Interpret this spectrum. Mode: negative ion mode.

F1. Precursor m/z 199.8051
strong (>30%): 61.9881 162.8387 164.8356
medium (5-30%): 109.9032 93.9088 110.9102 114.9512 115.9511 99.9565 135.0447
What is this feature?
Likely inorganic or metal-containing ion. Confidence 0.80. Retention time: 17.8 min. Energy setting: 35.

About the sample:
Organism: Homo sapiens
MS platform: Thermo Orbitrap Fusion Lumos Tribrid
Preparation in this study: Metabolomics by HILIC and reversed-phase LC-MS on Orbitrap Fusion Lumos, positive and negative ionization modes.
Sample metadata: treatment: untreated control; health: leukemia, short-term responder to CD19 CAR T therapy; method: reversed-phase negative mode; material: CAR-T cells
Title: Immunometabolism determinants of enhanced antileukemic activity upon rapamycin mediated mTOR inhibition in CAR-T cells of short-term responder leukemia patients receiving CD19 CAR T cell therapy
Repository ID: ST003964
